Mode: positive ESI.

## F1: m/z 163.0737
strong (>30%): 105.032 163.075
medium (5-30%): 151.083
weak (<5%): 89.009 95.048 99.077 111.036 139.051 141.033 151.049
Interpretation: Not annotated. Retention time: 0.7 min.

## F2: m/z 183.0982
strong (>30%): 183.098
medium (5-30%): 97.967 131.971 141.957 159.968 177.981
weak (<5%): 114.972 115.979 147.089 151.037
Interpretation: Likely inorganic or metal-containing ion. Estimated probability 0.80. Retention time: 0.8 min.

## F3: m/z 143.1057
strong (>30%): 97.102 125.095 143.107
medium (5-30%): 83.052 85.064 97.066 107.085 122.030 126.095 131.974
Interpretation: The ion is C8H15O2+. This scan alone may not settle the call. Estimated probability 0.93. Retention time: 0.8 min.
Fragment ions: 97.066 = C6H9O+ (loss of C2H6O) | 97.102 = C7H13+ (loss of CH2O2) | 107.085 = C8H11+ (loss of 2 H2O) | 125.095 = C8H13O+ (loss of H2O) | 143.107 = C8H15O2+ precursor
Candidates for C8H14O2 [M+H]+, with the chance of each: gamma-Octanolactone, CCCCC1CCC(=O)O1, p=24% | CCCC1CCCC(=O)O1, p=14% | not listed, p=62%

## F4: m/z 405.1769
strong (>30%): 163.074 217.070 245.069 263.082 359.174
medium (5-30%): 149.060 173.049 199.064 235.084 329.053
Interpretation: Ion formula probably C22H26N2NaO4+. This scan alone may not settle the call. Estimated probability 0.79. Retention time: 0.9 min.
Fragment ions: 149.060 = C9H9O2+ | 163.074 = C10H11O2+ | 217.070 = C10H12NNaO3+• | 235.084 = C13H12N2NaO+ | 245.069 = C14H10N2NaO+ | 359.174 = C21H24N2NaO2+ (loss of CH2O2)

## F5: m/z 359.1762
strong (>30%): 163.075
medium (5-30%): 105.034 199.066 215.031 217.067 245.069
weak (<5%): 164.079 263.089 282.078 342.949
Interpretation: Ion formula probably C20H24FN2O3+. Estimated probability 0.58. Retention time: 1.0 min.
Fragment ions: 199.066 = C12H8FN2+

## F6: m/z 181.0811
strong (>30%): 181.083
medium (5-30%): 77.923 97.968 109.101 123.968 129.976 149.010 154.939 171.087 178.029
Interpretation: Small ions: 109.101 C8H13+. Retention time: 1.1 min.

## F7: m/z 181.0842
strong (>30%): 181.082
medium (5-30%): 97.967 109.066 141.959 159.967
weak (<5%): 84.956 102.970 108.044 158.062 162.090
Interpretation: Likely inorganic or metal-containing ion. This scan alone may not settle the call. Estimated probability 0.75. Retention time: 1.1 min.

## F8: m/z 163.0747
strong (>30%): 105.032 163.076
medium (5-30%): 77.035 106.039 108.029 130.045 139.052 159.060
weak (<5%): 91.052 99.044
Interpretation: The ion is C10H11O2+. This scan alone may not settle the call. Retention time: 1.2 min.

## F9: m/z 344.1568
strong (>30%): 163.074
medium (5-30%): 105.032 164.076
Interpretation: Ion formula probably C20H23O5+. The selected precursor is its M+1 isotope peak. Retention time: 1.3 min.

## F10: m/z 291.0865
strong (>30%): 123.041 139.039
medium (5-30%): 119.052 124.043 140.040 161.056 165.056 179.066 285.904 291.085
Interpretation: The ion is C15H15O6+. Some main peaks are unassigned, so the spectrum may be mixed. Retention time: 1.3 min.

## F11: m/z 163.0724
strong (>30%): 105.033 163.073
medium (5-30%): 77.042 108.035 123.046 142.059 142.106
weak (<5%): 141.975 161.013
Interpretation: Ion formula probably C8H12NaO2+. This scan alone may not settle the call. Retention time: 1.3 min.

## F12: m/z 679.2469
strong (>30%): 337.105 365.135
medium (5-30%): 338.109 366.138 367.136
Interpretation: Ion formula probably C35H35N8O5S+. This scan alone may not settle the call. Estimated probability 0.73. Retention time: 1.4 min.
Fragment ions: 367.136 = C22H23O3S+
Candidates for C35H34N8O5S [M+H]+, with the chance of each: [C-]#[N+]C(=Cc1cc2c(s1)-c1ccc(N(C)CCOC(=O)NCc3ccc(COc4nc(N)nc5nc[nH]c45)cc3)cc1C2(C)C)C(=O)OC, p=19% | COC(=O)C(C#N)=Cc1cc2c(s1)-c1ccc(N(C)CCOC(=O)NCc3ccc(COc4nc(N)nc5nc[nH]c45)cc3)cc1C2(C)C, p=7% | not listed, p=74%

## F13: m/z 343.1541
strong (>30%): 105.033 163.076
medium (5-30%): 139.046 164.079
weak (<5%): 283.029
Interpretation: Likely Di(propylene glycol) dibenzoate, CC(COCC(C)OC(=O)c1ccccc1)OC(=O)c1ccccc1 (C20H22O5, [M+H]+). This scan alone may not settle the call. Estimated probability 0.73. Retention time: 1.4 min.
Fragment ions: 105.033 = C7H5O+ benzoyl | 163.076 = C10H11O2+
Candidates for C20H22O5 [M+H]+, with the chance of each: Di(propylene glycol) dibenzoate, CC(COCC(C)OC(=O)c1ccccc1)OC(=O)c1ccccc1, p=73% | 2-(2-benzoyloxypropoxy)propyl benzoate, CC(COC(=O)c1ccccc1)OCC(C)OC(=O)c1ccccc1, p=5% | not listed, p=22%

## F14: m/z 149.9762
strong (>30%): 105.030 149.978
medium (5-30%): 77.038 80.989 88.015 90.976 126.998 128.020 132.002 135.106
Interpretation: Unknown. Retention time: 1.4 min.

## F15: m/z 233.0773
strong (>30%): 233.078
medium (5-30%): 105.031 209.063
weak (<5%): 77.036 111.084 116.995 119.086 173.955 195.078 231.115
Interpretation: Ion formula probably C11H14NaO4+. Another ion of the same compound would help confirm this. Retention time: 1.6 min.

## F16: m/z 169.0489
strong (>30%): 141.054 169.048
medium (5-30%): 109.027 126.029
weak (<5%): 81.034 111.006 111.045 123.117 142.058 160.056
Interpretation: [M+H]+ of C8H8O4; best candidate, uncertain: 2,6-Dimethoxyquinone, COC1=CC(=O)C=C(OC)C1=O. Likely class: Organooxygen compounds. This scan alone may not settle the call. Estimated probability 0.68. Retention time: 1.8 min.
Fragment ions: 81.034 = C5H5O+ (loss of C3H4O3) | 109.027 = C6H5O2+ (loss of C2H4O2) | 111.045 = C6H7O2+ (loss of C2H2O2) | 141.054 = C7H9O3+ (loss of CO) | 169.048 = C8H9O4+ precursor
Candidates for C8H8O4 [M+H]+, with the chance of each: 2,6-Dimethoxyquinone, COC1=CC(=O)C=C(OC)C1=O, p=68% | 2,5-Dimethoxy-1,4-benzoquinone, COC1=CC(=O)C(OC)=CC1=O, p=7% | 3,5-dimethoxycyclohexa-3,5-diene-1,2-dione, COC1=CC(=O)C(=O)C(OC)=C1, p=3% | 4,5-dimethoxycyclohexa-3,5-diene-1,2-dione, COC1=CC(=O)C(=O)C=C1OC, p=3% | not listed, p=19%

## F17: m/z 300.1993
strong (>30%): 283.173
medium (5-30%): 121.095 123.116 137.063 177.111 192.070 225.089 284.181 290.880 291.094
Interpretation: Ion formula probably C16H30NO2S+. Estimated probability 0.58. Retention time: 1.8 min.
Fragment ions: 123.116 = C9H15+ | 137.063 = C5H13O2S+ | 283.173 = C16H27O2S+ (loss of NH3)

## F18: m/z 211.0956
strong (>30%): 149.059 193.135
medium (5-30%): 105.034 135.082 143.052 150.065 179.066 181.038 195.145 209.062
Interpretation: Likely 2-(2-Hydroxyethoxy)ethyl benzoate, O=C(OCCOCCO)c1ccccc1 (C11H14O4, [M+H]+). This scan alone may not settle the call. Estimated probability 0.71. Retention time: 1.9 min.
Fragment ions: 105.034 = C7H5O+ benzoyl | 149.059 = C9H9O2+ (loss of C2H6O2)
Candidates for C11H14O4 [M+H]+, with the chance of each: 2-(2-Hydroxyethoxy)ethyl benzoate, O=C(OCCOCCO)c1ccccc1, p=71% | not listed, p=29%

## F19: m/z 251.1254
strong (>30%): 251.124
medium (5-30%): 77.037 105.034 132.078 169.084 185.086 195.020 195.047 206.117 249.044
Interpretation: Ion formula probably C12H20NaO4+. This scan alone may not settle the call. Retention time: 1.9 min.

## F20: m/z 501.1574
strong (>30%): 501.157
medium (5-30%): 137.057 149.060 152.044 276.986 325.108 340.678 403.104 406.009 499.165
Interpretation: Ion formula probably C20H30NaO13+. This scan alone may not settle the call. Retention time: 1.9 min.

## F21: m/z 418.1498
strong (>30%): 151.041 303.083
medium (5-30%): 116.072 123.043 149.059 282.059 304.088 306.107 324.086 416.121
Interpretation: Ion formula probably C21H24NO8+. Retention time: 2.0 min.

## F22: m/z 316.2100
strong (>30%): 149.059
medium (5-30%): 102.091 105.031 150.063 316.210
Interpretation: Ion formula probably C16H30NO5+. This scan alone may not settle the call. Estimated probability 0.51. Retention time: 2.0 min.
Fragment ions: 102.091 = C5H12NO+ | 149.059 = C9H9O2+ | 316.210 = C16H30NO5+ precursor

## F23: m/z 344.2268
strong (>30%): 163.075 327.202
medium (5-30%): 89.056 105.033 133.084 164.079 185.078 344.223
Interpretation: [M+NH4]+ of C14H30O8; best candidate, uncertain: heptaethylene glycol, OCCOCCOCCOCCOCCOCCOCCO. This scan alone may not settle the call. Estimated probability 0.52. Retention time: 2.0 min.
Fragment ions: 105.033 = C7H5O+ | 163.075 = C10H11O2+ | 327.202 = C14H31O8+ (loss of NH3)
Candidates for C14H30O8 [M+NH4]+, with the chance of each: heptaethylene glycol, OCCOCCOCCOCCOCCOCCOCCO, p=52% | not listed, p=48%

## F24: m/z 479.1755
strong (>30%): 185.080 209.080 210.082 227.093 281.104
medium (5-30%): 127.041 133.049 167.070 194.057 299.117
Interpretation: Tentatively Kelampayoside A, COc1cc(OC2OC(COC3OCC(O)(CO)C3O)C(O)C(O)C2O)cc(OC)c1OC or a related isomer (C20H30O13, [M+H]+). This scan alone may not settle the call. Estimated probability 0.54. Retention time: 2.1 min.
Fragment ions: 133.049 = C5H9O4+ | 167.070 = C9H11O3+ | 185.080 = C9H13O4+ | 194.057 = C10H10O4+• | 209.080 = C11H13O4+
Candidates for C20H30O13 [M+H]+, with the chance of each: Kelampayoside A, COc1cc(OC2OC(COC3OCC(O)(CO)C3O)C(O)C(O)C2O)cc(OC)c1OC, p=13% | COc1cc(OC2OC(COC3OCC(O)C(O)C3O)C(O)C(O)C2O)cc(OC)c1OC, p=6% | not listed, p=81%

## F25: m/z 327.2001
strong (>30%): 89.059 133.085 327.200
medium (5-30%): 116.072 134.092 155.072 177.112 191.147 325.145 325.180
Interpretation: [M+H]+ of C14H30O8; best candidate, uncertain: heptaethylene glycol, OCCOCCOCCOCCOCCOCCOCCO. Estimated probability 0.61. Retention time: 2.1 min.
Fragment ions: 89.059 = C4H9O2+ | 133.085 = C6H13O3+ | 177.112 = C8H17O4+ | 327.200 = C14H31O8+ precursor
Candidates for C14H30O8 [M+H]+, with the chance of each: heptaethylene glycol, OCCOCCOCCOCCOCCOCCOCCO, p=61% | not listed, p=39%

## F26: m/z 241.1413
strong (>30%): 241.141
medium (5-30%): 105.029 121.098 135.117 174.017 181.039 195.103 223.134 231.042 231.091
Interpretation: Ion formula probably C11H22NaO4+. This scan alone may not settle the call. Retention time: 2.1 min.

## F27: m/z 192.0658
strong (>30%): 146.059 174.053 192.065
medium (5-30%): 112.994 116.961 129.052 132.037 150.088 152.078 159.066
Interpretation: The ion is C10H10NO3+. Retention time: 2.2 min.

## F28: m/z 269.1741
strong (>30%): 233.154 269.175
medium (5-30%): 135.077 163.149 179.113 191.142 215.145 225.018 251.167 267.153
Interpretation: Ion formula probably C15H25O4+. Retention time: 2.2 min.

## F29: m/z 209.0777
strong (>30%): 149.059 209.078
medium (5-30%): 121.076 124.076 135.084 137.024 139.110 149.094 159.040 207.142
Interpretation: Ion formula probably C9H14NaO4+. This scan alone may not settle the call. Retention time: 2.2 min.

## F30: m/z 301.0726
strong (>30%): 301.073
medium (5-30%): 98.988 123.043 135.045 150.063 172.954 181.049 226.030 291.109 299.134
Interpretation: Ion formula probably C16H14ClN2O2+. This scan alone may not settle the call. Retention time: 2.2 min.

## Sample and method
Source: Homo sapiens
Mass spectrometer: maXis
Material: feces
Study: Danone fermentation study
